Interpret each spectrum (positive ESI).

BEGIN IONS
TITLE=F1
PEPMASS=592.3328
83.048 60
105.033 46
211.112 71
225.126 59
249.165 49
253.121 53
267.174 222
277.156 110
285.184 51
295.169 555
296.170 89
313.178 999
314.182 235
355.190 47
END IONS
Formula candidates: C28H50NO12+ (94% of fragment height). RT = 7.4 min

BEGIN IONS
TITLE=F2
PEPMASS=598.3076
105.033 105 C7H5O+
175.111 73 C12H15O+
237.160 119
255.172 102 C18H23O+
279.172 169 C20H23O+
297.184 357 C20H25O2+
298.187 71
339.191 84 C22H27O3+
357.205 126 C22H29O4+
399.214 999 C24H31O5+
400.218 295
459.234 953 C26H35O7+
460.240 226
521.242 90
END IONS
Tentative composition C33H44NO9+. This scan alone may not settle the call. Estimated probability 0.66. RT = 7.7 min

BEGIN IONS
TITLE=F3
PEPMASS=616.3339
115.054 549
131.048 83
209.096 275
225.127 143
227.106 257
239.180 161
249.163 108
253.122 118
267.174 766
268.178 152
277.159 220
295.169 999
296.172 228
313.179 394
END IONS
Formula candidates: C30H50NO12+ (100% of fragment height). RT = 7.1 min

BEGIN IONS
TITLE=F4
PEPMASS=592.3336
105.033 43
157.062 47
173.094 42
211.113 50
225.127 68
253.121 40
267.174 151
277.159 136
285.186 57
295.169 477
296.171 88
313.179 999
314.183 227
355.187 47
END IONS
Formula candidates: C28H50NO12+ (96% of fragment height). RT = 7.3 min

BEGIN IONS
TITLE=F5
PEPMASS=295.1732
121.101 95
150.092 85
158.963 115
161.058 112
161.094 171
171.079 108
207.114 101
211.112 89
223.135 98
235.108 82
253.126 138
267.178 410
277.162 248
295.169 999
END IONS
Losses from the precursor: H2O to 277.162, CO to 267.178, C3H6 to 253.126. Formula candidates: C14H23N4O3+ (76% of fragment height); C17H27O2S+ (51% of fragment height). RT = 7.3 min

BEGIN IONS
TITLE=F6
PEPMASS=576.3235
197.133 88 C15H17+
211.092 65
237.164 78 C18H21+
251.179 71 C19H23+
255.176 135 C18H23O+
279.175 151 C20H23O+
297.184 275 C20H25O2+
339.199 75 C15H31O8+
357.208 102
399.216 879 C24H31O5+
400.218 230
459.237 999 C26H35O7+
460.240 246
499.270 82 C29H39O7+ (loss of C2H7NO2)
END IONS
C31H46NO9+; most likely C31H42O9 as [M+NH4]+. No structure assigned. This scan alone may not settle the call. Estimated probability 0.73. RT = 7.8 min

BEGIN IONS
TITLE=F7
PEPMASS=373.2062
123.045 63 C7H7O2+
177.091 93 C11H13O2+
189.128 90 C13H17O+
199.112 131 C14H15O+
217.123 438 C14H17O2+
225.123 60
249.160 59 C19H21+
253.118 71
295.171 402
296.170 101
313.178 999
314.183 255
315.191 79 C20H27O3+ (loss of C2H2O2)
355.190 81 C22H27O4+ (loss of H2O)
END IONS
C22H29O5+; most likely C22H28O5 as [M+H]+. No structure assigned. Estimated probability 0.71. RT = 7.5 min

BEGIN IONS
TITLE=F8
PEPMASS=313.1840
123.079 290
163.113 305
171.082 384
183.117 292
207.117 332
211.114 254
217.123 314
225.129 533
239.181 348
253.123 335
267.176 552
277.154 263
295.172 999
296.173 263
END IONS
Losses from the precursor: CH2O2 to 267.176, C2H2O3 to 239.181. Formula candidates: C17H29O3S+ (82% of fragment height). RT = 7.4 min

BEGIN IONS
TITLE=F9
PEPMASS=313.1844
123.046 336
123.080 390 C8H11O+
159.080 224 C11H11O+
163.112 299 C11H15O+
171.079 274 C12H11O+
197.131 279 C15H17+
207.117 393 C16H15+
211.111 300 C15H15O+
225.126 272 C16H17O+ (loss of C4H8O2)
253.123 237 C17H17O2+ (loss of C3H8O)
267.173 693 C19H23O+ (loss of CH2O2)
285.184 266 C19H25O2+ (loss of CO)
295.169 999
296.173 264
END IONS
Tentative composition C20H25O3+. Estimated probability 0.74. RT = 7.6 min

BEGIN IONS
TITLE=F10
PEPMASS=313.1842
123.044 57 C7H7O2+
123.080 102 C8H11O+
163.111 47 C11H15O+
171.080 58 C12H11O+
207.117 64 C16H15+
209.133 46 C16H17+
211.115 43
225.127 75 C16H17O+ (loss of C4H8O2)
239.179 42 C18H23+ (loss of C2H2O3)
253.119 41 C17H17O2+ (loss of C3H8O)
267.175 81 C19H23O+ (loss of CH2O2)
277.161 42 C20H21O+ (loss of 2 H2O)
295.169 167
313.180 999
END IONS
Tentative composition C20H25O3+. Estimated probability 0.74. RT = 7.6 min

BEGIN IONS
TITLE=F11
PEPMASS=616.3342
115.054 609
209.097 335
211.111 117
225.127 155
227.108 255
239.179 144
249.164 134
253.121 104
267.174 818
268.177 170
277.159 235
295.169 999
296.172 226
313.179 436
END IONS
Formula candidates: C30H50NO12+ (100% of fragment height). RT = 7.1 min

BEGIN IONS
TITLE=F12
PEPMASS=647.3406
157.075 339 C10H9N2+
175.108 303 C7H15N2O3+
227.114 319 C8H19O7+
265.159 512 C19H21O+
267.138 416 C18H19O2+
277.153 487 C15H21N2O3+
283.172 443 C12H27O7+
285.185 336 C19H25O2+
293.151 622
295.162 371
311.162 999
313.178 520
525.239 394
647.337 528 C37H47N2O8+ precursor
END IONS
Tentative composition C37H47N2O8+. This ion alone may not settle the call. Estimated probability 0.68. RT = 7.7 min

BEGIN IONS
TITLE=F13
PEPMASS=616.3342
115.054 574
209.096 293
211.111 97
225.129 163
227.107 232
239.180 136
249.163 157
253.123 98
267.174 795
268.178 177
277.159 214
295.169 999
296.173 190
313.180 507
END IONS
Formula candidates: C30H50NO12+ (100% of fragment height). RT = 7.1 min

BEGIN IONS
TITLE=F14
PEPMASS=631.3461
83.049 495 C5H7O+
88.076 999
171.117 242 C13H15+
183.116 219 C14H15+
265.159 213 C19H21O+
267.175 213 C19H23O+
277.165 262 C13H25O6+
293.153 500 C20H21O2+
295.167 659
311.168 512 C13H27O8+
313.180 896
393.166 225
475.223 291
555.305 307
END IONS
Tentative composition C35H51O10+. Estimated probability 0.58. RT = 7.6 min

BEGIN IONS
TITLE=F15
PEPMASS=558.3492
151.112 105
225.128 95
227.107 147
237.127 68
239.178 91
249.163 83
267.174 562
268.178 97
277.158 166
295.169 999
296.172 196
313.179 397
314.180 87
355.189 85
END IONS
Formula candidates: C29H52NO7S+ (100% of fragment height). RT = 7.2 min

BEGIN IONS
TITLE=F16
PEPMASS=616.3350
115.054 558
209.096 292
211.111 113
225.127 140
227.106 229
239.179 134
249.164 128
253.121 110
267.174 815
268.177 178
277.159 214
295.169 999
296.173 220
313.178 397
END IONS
Formula candidates: C30H50NO12+ (100% of fragment height). RT = 7.1 min

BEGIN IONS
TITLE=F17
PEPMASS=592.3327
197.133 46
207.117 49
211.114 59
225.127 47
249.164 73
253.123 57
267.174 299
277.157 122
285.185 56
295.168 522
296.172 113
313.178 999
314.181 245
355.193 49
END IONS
Formula candidates: C28H50NO12+ (93% of fragment height). RT = 7.4 min

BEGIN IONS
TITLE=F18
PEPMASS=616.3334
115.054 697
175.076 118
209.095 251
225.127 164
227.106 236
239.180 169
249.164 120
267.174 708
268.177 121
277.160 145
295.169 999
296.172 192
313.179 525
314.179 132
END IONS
Formula candidates: C30H50NO12+ (100% of fragment height). RT = 7.2 min

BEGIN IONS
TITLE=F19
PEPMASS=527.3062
137.096 101 C9H13O+
207.116 50 C16H15+
217.121 34
225.127 57 C16H17O+
249.162 38
251.142 80 C18H19O+
253.122 38
267.174 129 C19H23O+
277.156 77 C20H21O+
285.184 42 C19H25O2+
295.169 270
296.174 49
313.180 999
314.183 220
END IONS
Tentative composition C31H43O7+. Estimated probability 0.58. RT = 7.6 min

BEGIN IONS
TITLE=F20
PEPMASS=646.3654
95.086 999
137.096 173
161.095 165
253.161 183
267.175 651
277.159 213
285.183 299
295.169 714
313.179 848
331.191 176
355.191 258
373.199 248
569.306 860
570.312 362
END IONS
Formula candidates: C28H56NO15+ (95% of fragment height). RT = 7.2 min

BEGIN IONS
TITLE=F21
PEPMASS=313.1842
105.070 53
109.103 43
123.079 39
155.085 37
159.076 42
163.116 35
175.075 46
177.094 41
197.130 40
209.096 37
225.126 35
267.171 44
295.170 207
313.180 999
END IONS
Low-mass fragments fit 109.103 C8H13+. RT = 7.2 min

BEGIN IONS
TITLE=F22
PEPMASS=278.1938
91.052 80
105.069 88 C8H9+
117.069 85 C9H9+
129.071 16 C10H9+
149.023 200
155.083 22 C12H11+
179.085 18 C14H11+ (loss of C6H13N)
191.084 25 C15H11+ (loss of C5H13N)
191.115 12
219.106 12
223.098 22
233.133 295 C18H17+ (loss of C2H7N)
234.136 32
278.190 999 C20H24N+ precursor
END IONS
The ion is C20H24N+. Class: Dibenzocycloheptenes. This scan alone may not settle the call. Estimated probability 0.98. RT = 7.2 min

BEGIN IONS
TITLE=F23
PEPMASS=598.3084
105.033 62 C7H5O+
197.132 81 C15H17+
237.165 91 C18H21+
255.175 113 C18H23O+
279.174 165 C20H23O+
297.185 339 C20H25O2+
298.186 75
339.196 89 C22H27O3+
357.205 133 C22H29O4+
399.216 999 C24H31O5+
400.220 271
459.237 905 C26H35O7+
460.240 265
521.250 148 C31H37O7+ (loss of C2H7NO2)
END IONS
Tentative composition C33H44NO9+. This ion alone may not settle the call. Estimated probability 0.54. RT = 7.8 min

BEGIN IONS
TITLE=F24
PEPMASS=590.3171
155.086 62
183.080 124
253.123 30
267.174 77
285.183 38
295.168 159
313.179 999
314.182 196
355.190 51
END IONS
Formula candidates: C28H48NO12+ (93% of fragment height). RT = 7.7 min

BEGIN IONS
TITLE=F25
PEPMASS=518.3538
267.173 49 C19H23O+
295.169 136
296.169 33
313.179 999
314.182 248
315.184 31
501.318 72 C30H45O6+ (loss of NH3)
END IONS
Tentative composition C30H48NO6+. This scan alone may not settle the call. Estimated probability 0.62. RT = 7.2 min

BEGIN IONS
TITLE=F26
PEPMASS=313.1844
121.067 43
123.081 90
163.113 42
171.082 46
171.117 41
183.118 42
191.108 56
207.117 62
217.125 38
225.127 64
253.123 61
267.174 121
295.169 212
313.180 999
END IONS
Formula candidates: C17H29O3S+ (77% of fragment height). RT = 7.6 min

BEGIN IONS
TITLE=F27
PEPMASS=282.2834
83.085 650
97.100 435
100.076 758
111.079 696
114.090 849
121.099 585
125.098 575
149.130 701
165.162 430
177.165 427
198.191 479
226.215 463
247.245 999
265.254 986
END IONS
Losses from the precursor: NH3 to 265.254, H2O + NH3 to 247.245. RT = 7.7 min

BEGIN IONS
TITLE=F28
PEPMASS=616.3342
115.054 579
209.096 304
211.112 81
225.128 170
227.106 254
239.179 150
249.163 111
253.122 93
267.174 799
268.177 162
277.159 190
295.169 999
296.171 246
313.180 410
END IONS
Formula candidates: C30H50NO12+ (97% of fragment height). RT = 7.1 min

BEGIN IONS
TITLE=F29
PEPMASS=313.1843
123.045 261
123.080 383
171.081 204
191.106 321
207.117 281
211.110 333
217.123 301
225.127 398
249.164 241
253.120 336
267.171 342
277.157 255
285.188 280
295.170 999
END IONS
Losses from the precursor: CO to 285.188. RT = 7.5 min

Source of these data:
Sample origin: Euphorbia abdelkuri
Mass spectrometer: Maxis II q-TOF
Preparation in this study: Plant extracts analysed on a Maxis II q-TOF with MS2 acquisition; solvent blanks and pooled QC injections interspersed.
Study design: Untargeted LC-MS/MS profiling of various Euphorbia species and plant parts (stems, trunks, pools) with QC and solvent blank runs. The design compares species, with no intervention.
Data set: Various plant parts
Repository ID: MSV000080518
